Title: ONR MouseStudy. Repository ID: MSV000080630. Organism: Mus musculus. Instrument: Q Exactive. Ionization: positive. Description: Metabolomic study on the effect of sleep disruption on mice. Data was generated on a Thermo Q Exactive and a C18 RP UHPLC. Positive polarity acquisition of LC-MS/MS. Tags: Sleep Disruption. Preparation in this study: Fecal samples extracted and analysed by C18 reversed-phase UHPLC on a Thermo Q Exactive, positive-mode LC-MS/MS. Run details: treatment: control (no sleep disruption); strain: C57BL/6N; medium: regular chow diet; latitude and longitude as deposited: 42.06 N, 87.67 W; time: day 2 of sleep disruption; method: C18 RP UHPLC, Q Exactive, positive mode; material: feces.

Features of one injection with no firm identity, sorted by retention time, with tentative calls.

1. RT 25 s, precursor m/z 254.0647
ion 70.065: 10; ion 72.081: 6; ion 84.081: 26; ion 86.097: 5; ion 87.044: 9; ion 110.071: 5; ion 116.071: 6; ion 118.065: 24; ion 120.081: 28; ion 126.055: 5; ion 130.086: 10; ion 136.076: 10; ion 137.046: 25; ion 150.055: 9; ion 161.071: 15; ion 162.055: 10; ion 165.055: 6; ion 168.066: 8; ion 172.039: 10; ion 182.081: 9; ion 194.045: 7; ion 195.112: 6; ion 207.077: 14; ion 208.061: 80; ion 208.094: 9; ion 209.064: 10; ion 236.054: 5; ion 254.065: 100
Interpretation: Likely formula C11H11NO6 ([M+H]+, ion C11H12NO6+).
Assigned peaks: 254.065: precursor; 236.054: C11H10NO5+; 208.061: C10H10NO4+; 194.045: C9H8NO4+; 182.081: C9H12NO3+; 172.039: C10H6NO2+; 168.066: C8H10NO3+; 165.055: C9H9O3+; 162.055: C9H8NO2+; 150.055: C8H8NO2+; 136.076: C8H10NO+; 126.055: C6H8NO2+; 120.081: C8H10N+; 118.065: C8H8N+; 87.044: C4H7O2+; 70.065: C4H8N+

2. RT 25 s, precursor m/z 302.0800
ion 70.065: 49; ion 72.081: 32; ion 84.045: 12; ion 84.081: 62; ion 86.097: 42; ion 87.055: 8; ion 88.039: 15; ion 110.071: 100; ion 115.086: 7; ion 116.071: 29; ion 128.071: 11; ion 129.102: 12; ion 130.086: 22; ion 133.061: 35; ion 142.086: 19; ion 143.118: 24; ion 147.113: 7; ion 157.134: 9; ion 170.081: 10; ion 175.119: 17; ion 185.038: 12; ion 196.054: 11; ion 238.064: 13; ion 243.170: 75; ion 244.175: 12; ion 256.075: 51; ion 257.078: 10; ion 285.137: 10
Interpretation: Mass differences fit CH2O2 to 256.075, CH2O2 + H2O to 238.064. By mass alone: 116.071 C5H10NO2+, 115.086 C5H11N2O+, 88.039 C3H6NO2+, 87.055 C3H7N2O+, 86.097 C5H12N+, 84.081 C5H10N+, 84.045 C4H6NO+, 72.081 C4H10N+, 70.065 C4H8N+. No formula scored well. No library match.

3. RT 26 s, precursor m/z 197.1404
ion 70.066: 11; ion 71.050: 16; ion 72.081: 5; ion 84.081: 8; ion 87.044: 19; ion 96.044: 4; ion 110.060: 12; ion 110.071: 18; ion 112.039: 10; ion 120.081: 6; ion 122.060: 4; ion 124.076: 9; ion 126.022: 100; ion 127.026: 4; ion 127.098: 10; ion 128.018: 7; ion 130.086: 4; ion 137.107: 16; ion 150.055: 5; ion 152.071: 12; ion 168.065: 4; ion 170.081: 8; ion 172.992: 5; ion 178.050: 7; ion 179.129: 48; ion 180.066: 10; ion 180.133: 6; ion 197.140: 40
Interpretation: The ion is C9H17N4O+.

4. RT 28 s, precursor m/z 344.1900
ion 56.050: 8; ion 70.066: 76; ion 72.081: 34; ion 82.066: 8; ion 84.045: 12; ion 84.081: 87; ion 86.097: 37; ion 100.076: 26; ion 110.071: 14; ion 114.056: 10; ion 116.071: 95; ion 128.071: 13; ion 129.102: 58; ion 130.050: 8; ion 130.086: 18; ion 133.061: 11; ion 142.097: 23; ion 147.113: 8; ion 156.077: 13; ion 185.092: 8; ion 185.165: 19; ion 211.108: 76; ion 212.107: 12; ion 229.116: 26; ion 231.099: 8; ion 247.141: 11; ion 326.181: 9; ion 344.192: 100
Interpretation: Best ion formula, uncertain: C14H26N5O5+.
Assigned peaks: 344.192: precursor; 326.181: C14H24N5O4+; 231.099: C9H15N2O5+; 229.116: C8H15N5O3+•; 212.107: C12H12N4+•; 211.108: C10H15N2O3+; 185.165: C10H21N2O+; 185.092: C8H13N2O3+; 156.077: C6H10N3O2+; 147.113: C6H15N2O2+; 142.097: C6H12N3O+; 133.061: C4H9N2O3+; 130.086: C6H12NO2+; 130.050: C5H8NO3+; 129.102: C6H13N2O+; 128.071: C6H10NO2+; 116.071: C5H10NO2+; 114.056: C5H8NO2+; 110.071: C5H8N3+; 100.076: C5H10NO+; 86.097: C5H12N+; 84.081: C5H10N+; 84.045: C4H6NO+; 82.066: C5H8N+; 72.081: C4H10N+; 70.066: C4H8N+; 56.050: C3H6N+

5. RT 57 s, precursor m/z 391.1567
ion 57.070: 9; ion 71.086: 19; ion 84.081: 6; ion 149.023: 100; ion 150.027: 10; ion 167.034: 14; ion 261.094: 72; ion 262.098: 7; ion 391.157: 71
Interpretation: By mass alone: 84.081 C5H10N+, 71.086 C5H11+, 57.070 C4H9+. No formula scored well. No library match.

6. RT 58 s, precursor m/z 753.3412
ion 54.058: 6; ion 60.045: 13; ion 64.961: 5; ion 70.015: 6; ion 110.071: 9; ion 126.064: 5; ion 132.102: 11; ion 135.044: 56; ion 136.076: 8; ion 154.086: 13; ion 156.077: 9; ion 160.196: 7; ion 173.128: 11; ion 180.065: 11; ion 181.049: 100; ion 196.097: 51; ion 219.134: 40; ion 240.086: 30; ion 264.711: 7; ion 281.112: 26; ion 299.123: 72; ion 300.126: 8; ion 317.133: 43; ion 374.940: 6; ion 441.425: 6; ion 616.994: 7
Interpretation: By mass alone: 136.076 C8H10NO+, 60.045 C2H6NO+. No formula scored well. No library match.

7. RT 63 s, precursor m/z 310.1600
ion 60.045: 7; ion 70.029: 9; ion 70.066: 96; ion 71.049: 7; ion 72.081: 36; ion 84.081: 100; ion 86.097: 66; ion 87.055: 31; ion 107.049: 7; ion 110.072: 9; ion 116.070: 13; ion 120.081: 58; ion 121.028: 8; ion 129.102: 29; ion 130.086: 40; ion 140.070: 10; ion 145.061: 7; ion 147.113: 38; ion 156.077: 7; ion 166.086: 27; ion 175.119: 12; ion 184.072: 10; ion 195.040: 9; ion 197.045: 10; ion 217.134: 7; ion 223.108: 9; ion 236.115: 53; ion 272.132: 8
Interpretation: By mass alone: 120.081 C8H10N+, 116.070 C5H10NO2+, 87.055 C3H7N2O+, 86.097 C5H12N+, 84.081 C5H10N+, 72.081 C4H10N+, 70.066 C4H8N+, 70.029 C3H4NO+, 60.045 C2H6NO+. No formula scored well. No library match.

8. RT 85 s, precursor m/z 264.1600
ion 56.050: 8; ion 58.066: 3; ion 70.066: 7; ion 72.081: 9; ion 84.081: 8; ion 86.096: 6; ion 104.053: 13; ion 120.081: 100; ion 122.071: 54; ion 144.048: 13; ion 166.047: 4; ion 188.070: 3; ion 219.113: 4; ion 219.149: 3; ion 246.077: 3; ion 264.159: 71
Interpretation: Best ion formula, uncertain: C15H22NO3+.
Assigned peaks: 264.159: precursor; 120.081: C8H10N+; 86.096: C5H12N+; 84.081: C5H10N+; 72.081: C4H10N+; 70.066: C4H8N+; 56.050: C3H6N+

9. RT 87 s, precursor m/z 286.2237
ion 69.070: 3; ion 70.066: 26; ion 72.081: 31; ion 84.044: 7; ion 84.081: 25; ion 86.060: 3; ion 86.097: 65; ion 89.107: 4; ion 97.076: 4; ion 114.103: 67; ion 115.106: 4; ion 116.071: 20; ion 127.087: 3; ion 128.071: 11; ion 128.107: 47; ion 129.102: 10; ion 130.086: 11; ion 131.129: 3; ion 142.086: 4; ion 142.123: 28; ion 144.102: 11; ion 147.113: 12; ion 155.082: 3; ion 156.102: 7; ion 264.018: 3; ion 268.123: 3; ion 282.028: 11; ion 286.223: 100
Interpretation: Best ion formula, uncertain: C13H28N5O2+. Likely class: Carboxylic acids and derivatives.
Assigned peaks: 286.223: precursor; 156.102: C8H14NO2+; 155.082: C7H11N2O2+; 147.113: C6H15N2O2+; 144.102: C7H14NO2+; 142.123: C8H16NO+; 142.086: C7H12NO2+; 131.129: C5H15N4+; 130.086: C6H12NO2+; 129.102: C6H13N2O+; 128.107: C7H14NO+; 128.071: C6H10NO2+; 127.087: C6H11N2O+; 116.071: C5H10NO2+; 114.103: C5H12N3+; 97.076: C5H9N2+; 89.107: C4H13N2+; 86.097: C5H12N+; 86.060: C4H8NO+; 84.081: C5H10N+; 84.044: C4H6NO+; 72.081: C4H10N+; 70.066: C4H8N+

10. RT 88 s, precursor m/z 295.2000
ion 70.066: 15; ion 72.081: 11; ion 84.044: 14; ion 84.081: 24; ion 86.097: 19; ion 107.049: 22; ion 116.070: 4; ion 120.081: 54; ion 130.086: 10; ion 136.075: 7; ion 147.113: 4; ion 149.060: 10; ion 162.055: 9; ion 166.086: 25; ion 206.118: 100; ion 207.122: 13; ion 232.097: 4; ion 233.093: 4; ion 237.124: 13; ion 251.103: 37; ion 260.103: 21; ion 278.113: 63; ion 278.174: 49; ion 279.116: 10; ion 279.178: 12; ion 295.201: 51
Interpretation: Mass differences fit NH3 to 278.174. By mass alone: 120.081 C8H10N+, 86.097 C5H12N+, 84.081 C5H10N+, 84.044 C4H6NO+, 72.081 C4H10N+, 70.066 C4H8N+. No formula scored well. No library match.

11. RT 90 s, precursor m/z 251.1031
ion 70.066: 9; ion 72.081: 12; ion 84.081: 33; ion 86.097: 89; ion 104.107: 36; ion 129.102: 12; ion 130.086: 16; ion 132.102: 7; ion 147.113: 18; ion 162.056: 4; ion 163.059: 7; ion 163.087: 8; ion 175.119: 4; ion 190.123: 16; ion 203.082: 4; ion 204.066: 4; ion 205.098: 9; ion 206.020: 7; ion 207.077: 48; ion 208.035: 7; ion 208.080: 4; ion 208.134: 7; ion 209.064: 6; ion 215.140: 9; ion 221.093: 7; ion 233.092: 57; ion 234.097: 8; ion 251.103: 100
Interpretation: Best ion formula, uncertain: C12H15N2O4+.
Assigned peaks: 251.103: precursor; 233.092: C12H13N2O3+; 221.093: C11H13N2O3+; 207.077: C10H11N2O3+; 205.098: C11H13N2O2+; 204.066: C11H10NO3+; 203.082: C11H11N2O2+; 163.087: C9H11N2O+; 162.056: C9H8NO2+; 130.086: C6H12NO2+; 84.081: C5H10N+; 72.081: C4H10N+; 70.066: C4H8N+

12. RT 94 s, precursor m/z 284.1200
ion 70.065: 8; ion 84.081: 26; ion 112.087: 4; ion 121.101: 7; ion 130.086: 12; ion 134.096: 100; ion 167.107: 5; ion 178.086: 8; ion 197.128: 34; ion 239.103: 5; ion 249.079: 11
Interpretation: By mass alone: 84.081 C5H10N+, 70.065 C4H8N+. No formula scored well. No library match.

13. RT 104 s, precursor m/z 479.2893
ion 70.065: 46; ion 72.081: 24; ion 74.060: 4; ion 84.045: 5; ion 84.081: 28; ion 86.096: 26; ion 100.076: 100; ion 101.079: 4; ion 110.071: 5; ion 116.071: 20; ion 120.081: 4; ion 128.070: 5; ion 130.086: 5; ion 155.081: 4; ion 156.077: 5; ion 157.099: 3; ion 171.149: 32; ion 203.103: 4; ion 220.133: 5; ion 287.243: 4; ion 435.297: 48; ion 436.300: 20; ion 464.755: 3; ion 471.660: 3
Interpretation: By mass alone: 116.071 C5H10NO2+, 86.096 C5H12N+, 84.081 C5H10N+, 72.081 C4H10N+, 70.065 C4H8N+. No formula scored well. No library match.

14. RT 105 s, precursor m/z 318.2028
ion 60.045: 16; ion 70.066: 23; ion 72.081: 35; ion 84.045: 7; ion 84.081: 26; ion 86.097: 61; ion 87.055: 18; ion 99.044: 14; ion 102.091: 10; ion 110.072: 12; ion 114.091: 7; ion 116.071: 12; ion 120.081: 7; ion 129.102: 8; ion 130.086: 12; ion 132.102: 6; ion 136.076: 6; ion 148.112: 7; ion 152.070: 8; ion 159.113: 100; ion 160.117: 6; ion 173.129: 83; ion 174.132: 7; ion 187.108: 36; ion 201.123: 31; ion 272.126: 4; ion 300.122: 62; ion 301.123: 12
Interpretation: [M+H]+ of C14H27N3O5; a weak lead is Ser-Val-Leu, CC(C)CC(NC(=O)C(NC(=O)C(N)CO)C(C)C)C(=O)O or something close to it. Likely class: Carboxylic acids and derivatives.
Assigned peaks: 201.123: C9H17N2O3+; 187.108: C8H15N2O3+; 173.129: C8H17N2O2+; 159.113: C7H15N2O2+; 152.070: C8H10NO2+; 148.112: C10H14N+; 136.076: C8H10NO+; 132.102: C6H14NO2+; 130.086: C6H12NO2+; 129.102: C6H13N2O+; 120.081: C8H10N+; 116.071: C5H10NO2+; 114.091: C6H12NO+; 110.072: C5H8N3+; 102.091: C5H12NO+; 99.044: C5H7O2+; 87.055: C3H7N2O+; 86.097: C5H12N+; 84.081: C5H10N+; 84.045: C4H6NO+; 72.081: C4H10N+; 70.066: C4H8N+; 60.045: C2H6NO+
Possible structures for C14H27N3O5 [M+H]+ (probability): Ser-Val-Ile, CCC(C)C(NC(=O)C(NC(=O)C(N)CO)C(C)C)C(=O)O, p=0.20; Ser-Val-Leu, CC(C)CC(NC(=O)C(NC(=O)C(N)CO)C(C)C)C(=O)O, p=0.15; Ser-Leu-Val, CC(C)CC(NC(=O)C(N)CO)C(=O)NC(C(=O)O)C(C)C, p=0.07; other, p=0.58

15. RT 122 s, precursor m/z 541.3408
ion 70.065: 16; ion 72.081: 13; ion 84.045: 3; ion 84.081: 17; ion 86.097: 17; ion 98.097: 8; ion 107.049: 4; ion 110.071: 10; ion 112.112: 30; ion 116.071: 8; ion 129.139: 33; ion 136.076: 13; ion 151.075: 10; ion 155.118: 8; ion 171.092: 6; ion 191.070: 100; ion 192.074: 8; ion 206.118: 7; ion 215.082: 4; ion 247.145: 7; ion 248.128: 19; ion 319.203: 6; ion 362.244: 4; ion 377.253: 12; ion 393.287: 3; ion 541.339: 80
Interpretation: Likely formula C30H44N4O5 ([M+H]+, ion C30H45N4O5+).
Assigned peaks: 541.339: precursor; 377.253: C20H33N4O3+; 319.203: C18H27N2O3+; 248.128: C14H18NO3+; 247.145: C14H19N2O2+; 206.118: C12H16NO2+; 191.070: C11H11O3+; 171.092: C11H11N2+; 155.118: C8H15N2O+; 151.075: C9H11O2+; 136.076: C8H10NO+; 129.139: C7H17N2+; 116.071: C5H10NO2+; 112.112: C7H14N+; 110.071: C5H8N3+; 98.097: C6H12N+; 86.097: C5H12N+; 84.081: C5H10N+; 72.081: C4H10N+; 70.065: C4H8N+

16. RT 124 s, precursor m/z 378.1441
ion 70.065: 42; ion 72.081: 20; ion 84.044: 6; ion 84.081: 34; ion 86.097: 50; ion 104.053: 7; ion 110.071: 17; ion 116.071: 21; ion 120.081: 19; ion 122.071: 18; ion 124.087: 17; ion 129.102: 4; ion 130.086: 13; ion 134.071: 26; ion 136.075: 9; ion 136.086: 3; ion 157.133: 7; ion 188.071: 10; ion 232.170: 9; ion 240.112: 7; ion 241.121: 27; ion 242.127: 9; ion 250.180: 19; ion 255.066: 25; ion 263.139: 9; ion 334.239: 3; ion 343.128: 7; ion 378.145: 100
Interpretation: By mass alone: 120.081 C8H10N+, 116.071 C5H10NO2+, 86.097 C5H12N+, 84.081 C5H10N+, 84.044 C4H6NO+, 72.081 C4H10N+, 70.065 C4H8N+. No formula scored well. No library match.

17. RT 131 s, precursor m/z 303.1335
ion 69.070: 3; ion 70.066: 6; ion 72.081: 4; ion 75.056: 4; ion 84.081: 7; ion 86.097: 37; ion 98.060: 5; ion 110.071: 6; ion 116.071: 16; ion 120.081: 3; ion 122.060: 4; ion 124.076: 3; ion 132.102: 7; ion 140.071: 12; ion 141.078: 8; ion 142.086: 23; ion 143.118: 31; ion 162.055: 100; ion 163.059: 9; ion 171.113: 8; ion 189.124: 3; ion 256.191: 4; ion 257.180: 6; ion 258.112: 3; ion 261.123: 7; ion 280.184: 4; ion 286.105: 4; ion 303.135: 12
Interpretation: Likely formula C16H18N2O4 ([M+H]+, ion C16H19N2O4+). This scan alone may not settle the call.
Assigned peaks: 303.135: precursor; 261.123: C14H17N2O3+; 171.113: C8H15N2O2+; 162.055: C9H8NO2+; 142.086: C7H12NO2+; 140.071: C7H10NO2+; 132.102: C6H14NO2+; 116.071: C5H10NO2+; 98.060: C5H8NO+; 86.097: C5H12N+; 84.081: C5H10N+; 72.081: C4H10N+; 70.066: C4H8N+

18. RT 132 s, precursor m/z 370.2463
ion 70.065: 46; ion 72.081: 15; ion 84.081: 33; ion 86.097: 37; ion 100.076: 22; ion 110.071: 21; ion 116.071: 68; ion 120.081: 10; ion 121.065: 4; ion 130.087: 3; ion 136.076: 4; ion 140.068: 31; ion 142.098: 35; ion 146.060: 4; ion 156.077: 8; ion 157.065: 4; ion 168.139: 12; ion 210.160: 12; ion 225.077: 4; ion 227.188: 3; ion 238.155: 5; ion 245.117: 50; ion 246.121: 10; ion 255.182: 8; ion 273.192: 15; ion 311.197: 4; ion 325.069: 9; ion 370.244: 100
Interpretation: By mass alone: 136.076 C8H10NO+, 120.081 C8H10N+, 116.071 C5H10NO2+, 86.097 C5H12N+, 84.081 C5H10N+, 72.081 C4H10N+, 70.065 C4H8N+. No formula scored well. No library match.

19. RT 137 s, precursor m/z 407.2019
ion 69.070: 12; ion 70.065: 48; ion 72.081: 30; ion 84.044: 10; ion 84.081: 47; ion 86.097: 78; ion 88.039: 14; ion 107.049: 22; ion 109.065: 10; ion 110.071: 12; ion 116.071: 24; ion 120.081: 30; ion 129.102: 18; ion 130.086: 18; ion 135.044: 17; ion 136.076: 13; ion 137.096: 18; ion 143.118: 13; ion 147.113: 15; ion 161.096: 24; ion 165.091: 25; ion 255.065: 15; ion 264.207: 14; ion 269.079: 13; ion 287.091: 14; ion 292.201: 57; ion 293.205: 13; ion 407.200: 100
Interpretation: By mass alone: 120.081 C8H10N+, 116.071 C5H10NO2+, 109.065 C7H9O+, 88.039 C3H6NO2+, 86.097 C5H12N+, 84.081 C5H10N+, 84.044 C4H6NO+, 72.081 C4H10N+, 70.065 C4H8N+, 69.070 C5H9+. No formula scored well. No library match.
